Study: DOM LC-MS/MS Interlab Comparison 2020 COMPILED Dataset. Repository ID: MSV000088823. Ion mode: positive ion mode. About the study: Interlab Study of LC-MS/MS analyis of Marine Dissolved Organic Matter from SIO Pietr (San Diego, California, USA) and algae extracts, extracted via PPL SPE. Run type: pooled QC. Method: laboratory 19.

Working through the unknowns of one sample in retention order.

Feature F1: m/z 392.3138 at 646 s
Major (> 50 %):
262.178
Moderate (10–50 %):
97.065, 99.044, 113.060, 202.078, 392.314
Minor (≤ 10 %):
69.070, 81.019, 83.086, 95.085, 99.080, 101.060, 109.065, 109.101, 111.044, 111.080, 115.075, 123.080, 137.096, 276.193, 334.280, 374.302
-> Low-mass fragments fit 113.060 C6H9O2+, 101.060 C5H9O2+, 99.044 C5H7O2+, 97.065 C6H9O+, 69.070 C5H9+. Formula candidates: C22H43NNaO3+ (score 0.09, explains 93%).

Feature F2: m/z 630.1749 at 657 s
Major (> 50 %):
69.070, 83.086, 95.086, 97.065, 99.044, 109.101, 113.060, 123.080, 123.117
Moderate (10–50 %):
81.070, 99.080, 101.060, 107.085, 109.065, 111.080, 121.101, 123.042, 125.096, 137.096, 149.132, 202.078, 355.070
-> Reads as siloxane background ion. This scan alone may not settle the call.

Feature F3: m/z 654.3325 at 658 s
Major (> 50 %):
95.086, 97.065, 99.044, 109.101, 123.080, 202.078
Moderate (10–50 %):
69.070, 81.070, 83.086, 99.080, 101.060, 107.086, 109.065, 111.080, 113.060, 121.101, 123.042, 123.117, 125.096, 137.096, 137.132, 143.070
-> Best ion formula, uncertain: C33H54NO8P2+. This scan alone may not settle the call.

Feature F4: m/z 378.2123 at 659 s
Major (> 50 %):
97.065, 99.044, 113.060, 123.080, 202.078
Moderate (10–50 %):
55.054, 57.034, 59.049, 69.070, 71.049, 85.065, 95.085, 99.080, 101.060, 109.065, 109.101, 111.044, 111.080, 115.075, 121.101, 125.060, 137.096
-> Best ion formula, uncertain: C17H32NO8+.

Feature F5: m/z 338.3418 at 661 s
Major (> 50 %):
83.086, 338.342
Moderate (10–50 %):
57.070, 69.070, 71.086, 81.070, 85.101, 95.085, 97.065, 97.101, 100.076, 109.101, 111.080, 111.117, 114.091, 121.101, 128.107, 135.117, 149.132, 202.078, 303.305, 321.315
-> Precursor loses NH3 to 321.315, H2O + NH3 to 303.305. Ion C22H44NO+, likely [M+H]+ of C22H43NO; structure open. Likely class: Fatty Acyls.

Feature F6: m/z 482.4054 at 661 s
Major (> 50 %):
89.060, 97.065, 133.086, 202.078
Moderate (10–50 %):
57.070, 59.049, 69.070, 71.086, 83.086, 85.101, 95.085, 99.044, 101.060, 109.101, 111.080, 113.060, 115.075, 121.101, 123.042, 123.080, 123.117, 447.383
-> Ion C25H56NO7+, likely [M+NH4]+ of C25H52O7; structure open. This scan alone may not settle the call.
Structure candidates for C25H52O7 [M+NH4]+, most likely first: CCCCCCCCCCCCCOCCOCCOCCOCCOCCOCCO 0.22; CCCCCCCCCCCC(C)OCCOCCOCCOCCOCCOCCO (in silico) 0.06; not listed 0.72

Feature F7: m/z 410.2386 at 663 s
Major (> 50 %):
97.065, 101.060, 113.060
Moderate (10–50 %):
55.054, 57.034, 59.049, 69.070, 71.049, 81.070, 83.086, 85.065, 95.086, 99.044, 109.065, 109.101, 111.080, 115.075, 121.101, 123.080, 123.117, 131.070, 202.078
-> Peaks explained: 101.060 C5H9O2+, 97.065 C6H9O+. Ion C18H36NO9+, likely [M+NH4]+ of C18H32O9; structure open.

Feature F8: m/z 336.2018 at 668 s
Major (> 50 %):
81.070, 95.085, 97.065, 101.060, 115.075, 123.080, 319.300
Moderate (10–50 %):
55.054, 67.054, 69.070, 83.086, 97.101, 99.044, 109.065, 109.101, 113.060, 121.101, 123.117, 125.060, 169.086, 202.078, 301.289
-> Assigned ions: 115.075 C6H11O2+, 109.101 C8H13+, 101.060 C5H9O2+, 97.065 C6H9O+, 95.085 C7H11+, 81.070 C6H9+. Ion C15H30NO7+, likely [M+NH4]+ of C15H26O7; structure open.

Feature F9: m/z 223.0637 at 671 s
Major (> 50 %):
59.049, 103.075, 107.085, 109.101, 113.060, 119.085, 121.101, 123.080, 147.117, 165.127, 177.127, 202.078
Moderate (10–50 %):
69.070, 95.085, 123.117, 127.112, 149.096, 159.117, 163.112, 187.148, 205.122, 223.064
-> Low-mass fragments fit 119.085 C9H11+, 113.060 C6H9O2+, 107.085 C8H11+, 103.075 C5H11O2+, 59.049 C3H7O+.

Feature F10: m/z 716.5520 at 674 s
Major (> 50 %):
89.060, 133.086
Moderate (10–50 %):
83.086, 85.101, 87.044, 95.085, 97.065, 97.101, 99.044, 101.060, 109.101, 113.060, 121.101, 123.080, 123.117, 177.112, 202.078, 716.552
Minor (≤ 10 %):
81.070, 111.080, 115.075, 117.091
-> Ion C36H78NO12+, likely [M+NH4]+ of C36H74O12; structure open.
Structure candidates for C36H74O12 [M+NH4]+, most likely first: CCCCCCCCCCCCCCOCCOCCOCCOCCOCCOCCOCCOCCOCCOCCOCCO 0.14; not listed 0.86

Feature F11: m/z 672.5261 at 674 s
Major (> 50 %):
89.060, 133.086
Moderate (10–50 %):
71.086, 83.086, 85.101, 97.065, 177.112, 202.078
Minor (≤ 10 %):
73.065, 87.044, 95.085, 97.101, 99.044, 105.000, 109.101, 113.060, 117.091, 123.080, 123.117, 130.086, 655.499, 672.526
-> Ion C34H74NO11+, likely [M+NH4]+ of C34H70O11; structure open. Likely class: Organooxygen compounds.
Structure candidates for C34H70O11 [M+NH4]+, most likely first: CCCCCCCCCCCCCCOCCOCCOCCOCCOCCOCCOCCOCCOCCOCCO 0.38; CCCCCCCCOCCOCCOCCOCCOCCOCCOCCOCCOCCOCCOCCCCCC 0.12; CCCCCCCOCCOCCOCCOCCOCCOCCOCCOCCOCCOCCOCCCCCCC 0.04; not listed 0.46

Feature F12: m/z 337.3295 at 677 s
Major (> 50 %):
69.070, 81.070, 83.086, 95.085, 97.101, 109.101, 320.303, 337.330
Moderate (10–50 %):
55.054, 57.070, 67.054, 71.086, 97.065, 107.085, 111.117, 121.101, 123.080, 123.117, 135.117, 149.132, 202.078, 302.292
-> Precursor loses NH3 to 320.303, H2O + NH3 to 302.292. Best ion formula, uncertain: C22H42NO+. What was isolated is the M+1 isotope of that ion.

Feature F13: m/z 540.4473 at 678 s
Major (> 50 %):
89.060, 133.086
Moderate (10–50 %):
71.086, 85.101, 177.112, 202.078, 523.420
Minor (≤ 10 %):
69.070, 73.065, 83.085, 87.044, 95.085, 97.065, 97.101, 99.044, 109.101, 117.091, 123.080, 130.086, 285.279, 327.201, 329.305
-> Precursor loses NH3 to 523.420. [M+NH4]+ of C28H58O8; a weak lead is CCCCCCCCCCCCCCOCCOCCOCCOCCOCCOCCOCCO or something close to it. Likely class: Organooxygen compounds.
Structure candidates for C28H58O8 [M+NH4]+, most likely first: CCCCCCCCCCCCCCOCCOCCOCCOCCOCCOCCOCCO 0.51; not listed 0.49

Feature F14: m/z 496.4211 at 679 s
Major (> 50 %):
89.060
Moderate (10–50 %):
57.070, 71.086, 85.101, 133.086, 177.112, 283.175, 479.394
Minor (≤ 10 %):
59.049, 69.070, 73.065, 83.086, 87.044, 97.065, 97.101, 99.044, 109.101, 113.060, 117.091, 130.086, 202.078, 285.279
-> Precursor loses NH3 to 479.394. [M+NH4]+ of C26H54O7; a weak lead is 3,6,9,12,15,18-Hexaoxadotriacontan-1-ol, CCCCCCCCCCCCCCOCCOCCOCCOCCOCCOCCO or something close to it. Likely class: Organooxygen compounds.
Structure candidates for C26H54O7 [M+NH4]+, most likely first: 3,6,9,12,15,18-Hexaoxadotriacontan-1-ol, CCCCCCCCCCCCCCOCCOCCOCCOCCOCCOCCO 0.57; not listed 0.43

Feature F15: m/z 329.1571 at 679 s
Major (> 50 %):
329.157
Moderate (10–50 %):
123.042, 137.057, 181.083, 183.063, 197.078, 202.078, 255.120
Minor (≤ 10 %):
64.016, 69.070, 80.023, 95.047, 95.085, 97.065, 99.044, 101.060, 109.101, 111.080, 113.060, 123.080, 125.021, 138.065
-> Assigned ions: 255.120 C11H20NaO5+, 183.063 C7H12NaO4+. Ion C14H26NaO7+, likely [M+Na]+ of C14H26O7; structure open.
